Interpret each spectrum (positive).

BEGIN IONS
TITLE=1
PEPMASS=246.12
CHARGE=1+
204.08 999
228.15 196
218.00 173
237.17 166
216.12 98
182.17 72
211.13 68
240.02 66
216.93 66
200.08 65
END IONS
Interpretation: Ion formula probably C13H16N3O2+. This scan alone may not settle the call. Observed at 16.5 min. Energy setting: 35.

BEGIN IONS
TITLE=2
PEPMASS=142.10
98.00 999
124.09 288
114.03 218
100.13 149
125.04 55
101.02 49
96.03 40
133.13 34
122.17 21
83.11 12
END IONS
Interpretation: The ion is C6H12N3O+. This scan alone may not settle the call. Observed at 15.1 min. Energy setting: 35.

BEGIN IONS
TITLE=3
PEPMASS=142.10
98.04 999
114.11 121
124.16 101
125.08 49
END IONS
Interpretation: Ion formula probably C6H12N3O+. This scan alone may not settle the call. Observed at 14.3 min. Energy setting: 35.

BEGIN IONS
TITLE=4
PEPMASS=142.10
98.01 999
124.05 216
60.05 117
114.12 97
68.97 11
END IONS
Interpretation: Ion formula probably C6H12N3O+. This scan alone may not settle the call. Observed at 14.7 min. Energy setting: 35.

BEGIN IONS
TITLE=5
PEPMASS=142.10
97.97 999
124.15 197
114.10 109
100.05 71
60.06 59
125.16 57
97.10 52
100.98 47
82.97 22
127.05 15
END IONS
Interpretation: Ion formula probably C6H12N3O+. This scan alone may not settle the call. Observed at 14.5 min. Energy setting: 35.

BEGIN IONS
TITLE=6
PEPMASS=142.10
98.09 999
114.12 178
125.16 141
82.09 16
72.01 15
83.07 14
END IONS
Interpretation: The ion is C6H12N3O+. This scan alone may not settle the call. Observed at 15.2 min. Energy setting: 35.

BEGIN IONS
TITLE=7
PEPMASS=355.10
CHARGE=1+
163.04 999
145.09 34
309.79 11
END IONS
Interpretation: The ion is C16H19O9+. This scan alone may not settle the call. Observed at 17.7 min. Energy setting: 35.

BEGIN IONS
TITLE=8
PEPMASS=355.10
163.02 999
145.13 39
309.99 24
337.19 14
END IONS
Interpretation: [M+H]+ of C16H18O9; probably Chlorogenic Acid, O=C(C=Cc1ccc(O)c(O)c1)OC1CC(O)(C(=O)O)CC(O)C1O or a near isomer. This scan alone may not settle the call. Observed at 17.7 min. Energy setting: 35.
Structure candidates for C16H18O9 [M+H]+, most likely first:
Chlorogenic Acid, O=C(C=Cc1ccc(O)c(O)c1)OC1CC(O)(C(=O)O)CC(O)C1O: 0.43
Cryptochlorogenic acid, O=C(C=Cc1ccc(O)c(O)c1)OC1C(O)CC(O)(C(=O)O)CC1O: 0.10
1-Caffeoylquinic acid, O=C(C=Cc1ccc(O)c(O)c1)OC1(C(=O)O)CC(O)C(O)C(O)C1: 0.08
O=C(C=Cc1ccc(O)c(O)c1)OC1CC(O)C(C(=O)O)C(O)C1O: 0.03
O=C(C=Cc1ccc(O)c(O)c1)OC(=O)C1(O)CC(O)C(O)C(O)C1: 0.03
not listed: 0.33

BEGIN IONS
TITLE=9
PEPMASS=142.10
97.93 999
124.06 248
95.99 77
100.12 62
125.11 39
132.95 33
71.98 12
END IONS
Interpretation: Ion formula probably C6H12N3O+. Observed at 15.2 min. Energy setting: 35.

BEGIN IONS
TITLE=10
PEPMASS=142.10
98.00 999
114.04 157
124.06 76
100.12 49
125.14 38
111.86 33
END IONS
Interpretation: Ion formula probably C6H12N3O+. Observed at 14.4 min. Energy setting: 35.

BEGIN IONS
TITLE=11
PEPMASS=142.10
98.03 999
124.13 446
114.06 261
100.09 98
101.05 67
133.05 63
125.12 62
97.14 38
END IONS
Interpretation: The ion is C6H12N3O+. This scan alone may not settle the call. Observed at 15.2 min. Energy setting: 35.

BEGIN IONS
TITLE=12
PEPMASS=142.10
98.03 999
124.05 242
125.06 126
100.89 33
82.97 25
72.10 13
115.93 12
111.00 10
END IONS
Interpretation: Ion formula probably C6H12N3O+. This scan alone may not settle the call. Observed at 14.6 min. Energy setting: 35.

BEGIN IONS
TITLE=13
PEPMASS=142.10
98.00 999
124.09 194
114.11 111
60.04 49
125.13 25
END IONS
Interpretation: Ion formula probably C6H12N3O+. This scan alone may not settle the call. Observed at 14.2 min. Energy setting: 35.

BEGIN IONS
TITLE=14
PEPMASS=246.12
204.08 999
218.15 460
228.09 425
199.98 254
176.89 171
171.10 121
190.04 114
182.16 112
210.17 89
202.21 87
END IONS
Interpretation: Ion formula probably C13H16N3O2+. This scan alone may not settle the call. Observed at 16.4 min. Energy setting: 35.

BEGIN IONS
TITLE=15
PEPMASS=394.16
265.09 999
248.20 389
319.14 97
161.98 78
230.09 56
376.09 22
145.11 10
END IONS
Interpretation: Ion formula probably C23H24NO5+. Observed at 15.4 min. Energy setting: 35.
Structure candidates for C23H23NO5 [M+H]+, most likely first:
COc1ccc2c(CN3CCCCC3C(=O)O)cc3cc4c(cc3c2c1)OCO4: 0.22
COc1ccc2c(CN3CCC(C(=O)O)CC3)cc3cc4c(cc3c2c1)OCO4: 0.08
not listed: 0.70

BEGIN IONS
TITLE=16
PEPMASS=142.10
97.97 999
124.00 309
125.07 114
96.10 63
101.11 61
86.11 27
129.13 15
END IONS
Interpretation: Ion formula probably C6H12N3O+. This scan alone may not settle the call. Observed at 14.4 min. Energy setting: 35.

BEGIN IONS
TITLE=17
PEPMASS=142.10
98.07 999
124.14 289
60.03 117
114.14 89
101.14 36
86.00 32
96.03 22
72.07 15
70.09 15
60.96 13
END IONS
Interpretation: Ion formula probably C6H12N3O+. This scan alone may not settle the call. Observed at 14.6 min. Energy setting: 35.

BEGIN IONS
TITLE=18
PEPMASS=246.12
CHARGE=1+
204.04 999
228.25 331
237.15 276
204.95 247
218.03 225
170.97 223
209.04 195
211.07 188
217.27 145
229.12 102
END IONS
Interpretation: Ion formula probably C13H16N3O2+. This scan alone may not settle the call. Observed at 16.5 min. Energy setting: 35.

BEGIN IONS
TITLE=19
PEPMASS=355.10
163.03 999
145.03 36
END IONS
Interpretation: The ion is C16H19O9+. This scan alone may not settle the call. Observed at 17.6 min. Energy setting: 35.

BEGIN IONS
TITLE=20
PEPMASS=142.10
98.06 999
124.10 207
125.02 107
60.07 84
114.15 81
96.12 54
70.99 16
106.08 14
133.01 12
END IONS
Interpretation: Ion formula probably C6H12N3O+. This scan alone may not settle the call. Observed at 14.4 min. Energy setting: 35.

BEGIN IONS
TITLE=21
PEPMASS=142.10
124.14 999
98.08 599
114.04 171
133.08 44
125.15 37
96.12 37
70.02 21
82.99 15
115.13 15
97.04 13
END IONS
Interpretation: The ion is C6H12N3O+. This scan alone may not settle the call. Observed at 15.3 min. Energy setting: 35.

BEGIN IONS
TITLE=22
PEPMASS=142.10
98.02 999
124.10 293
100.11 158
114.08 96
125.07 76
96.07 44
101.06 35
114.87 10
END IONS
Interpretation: Ion formula probably C6H12N3O+. This scan alone may not settle the call. Observed at 14.8 min. Energy setting: 35.

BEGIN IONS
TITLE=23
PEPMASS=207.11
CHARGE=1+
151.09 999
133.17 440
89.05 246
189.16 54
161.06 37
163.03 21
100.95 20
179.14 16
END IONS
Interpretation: Tentatively Phenylalanine, NC(Cc1ccccc1)C(=O)O (C9H11NO2, [M+CH3CN+H]+). This ion alone may not settle the call. Observed at 14.2 min. Energy setting: 35.

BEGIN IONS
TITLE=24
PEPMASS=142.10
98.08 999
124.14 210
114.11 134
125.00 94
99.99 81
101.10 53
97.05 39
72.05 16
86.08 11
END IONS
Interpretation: Ion formula probably C6H12N3O+. This scan alone may not settle the call. Observed at 14.7 min. Energy setting: 35.

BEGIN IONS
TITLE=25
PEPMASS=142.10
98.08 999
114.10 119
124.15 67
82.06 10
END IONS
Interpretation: Ion formula probably C6H12N3O+. This scan alone may not settle the call. Observed at 14.3 min. Energy setting: 35.

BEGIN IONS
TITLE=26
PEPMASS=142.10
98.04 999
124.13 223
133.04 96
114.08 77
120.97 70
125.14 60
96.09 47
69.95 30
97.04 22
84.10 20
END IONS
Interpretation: Ion formula probably C6H12N3O+. This scan alone may not settle the call. Observed at 14.5 min. Energy setting: 35.

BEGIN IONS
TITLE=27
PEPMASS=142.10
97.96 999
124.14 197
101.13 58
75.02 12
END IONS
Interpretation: Ion formula probably C6H12N3O+. This scan alone may not settle the call. Observed at 14.6 min. Energy setting: 35.

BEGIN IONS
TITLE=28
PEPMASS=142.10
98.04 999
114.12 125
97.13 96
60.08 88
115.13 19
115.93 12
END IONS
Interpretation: Ion formula probably C6H12N3O+. This scan alone may not settle the call. Observed at 14.8 min. Energy setting: 35.

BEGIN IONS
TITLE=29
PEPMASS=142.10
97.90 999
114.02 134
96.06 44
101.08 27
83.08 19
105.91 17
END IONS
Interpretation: The ion is C6H12N3O+. This scan alone may not settle the call. Observed at 15.1 min. Energy setting: 35.

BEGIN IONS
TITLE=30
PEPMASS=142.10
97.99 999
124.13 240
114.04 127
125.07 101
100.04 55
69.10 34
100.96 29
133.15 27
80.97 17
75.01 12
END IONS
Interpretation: Ion formula probably C6H12N3O+. This scan alone may not settle the call. Observed at 14.6 min. Energy setting: 35.

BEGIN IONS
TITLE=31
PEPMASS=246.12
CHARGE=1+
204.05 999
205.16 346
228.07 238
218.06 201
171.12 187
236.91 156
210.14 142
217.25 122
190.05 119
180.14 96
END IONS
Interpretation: Ion formula probably C13H16N3O2+. This scan alone may not settle the call. Observed at 16.4 min. Energy setting: 35.

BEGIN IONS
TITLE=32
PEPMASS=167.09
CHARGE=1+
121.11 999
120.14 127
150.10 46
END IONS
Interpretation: Ion formula probably C9H12NO2+. What was isolated is the M+1 isotope of that ion. Observed at 14.3 min. Energy setting: 35.

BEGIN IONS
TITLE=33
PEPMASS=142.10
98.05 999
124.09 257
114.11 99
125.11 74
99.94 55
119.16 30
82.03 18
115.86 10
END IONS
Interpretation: Ion formula probably C6H12N3O+. Observed at 14.4 min. Energy setting: 35.

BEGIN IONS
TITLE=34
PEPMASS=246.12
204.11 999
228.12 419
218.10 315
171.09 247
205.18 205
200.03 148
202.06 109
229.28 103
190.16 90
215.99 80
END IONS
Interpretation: Ion formula probably C13H16N3O2+. This scan alone may not settle the call. Observed at 16.5 min. Energy setting: 35.

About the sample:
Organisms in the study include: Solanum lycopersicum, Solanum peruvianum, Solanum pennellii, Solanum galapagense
Mass spectrometer: LTQ-FT (Thermo Fisher Scientific)
Sample metadata: organism: Solanum lycopersicum; tissue: fruit; cultivar: Furikoma
Project: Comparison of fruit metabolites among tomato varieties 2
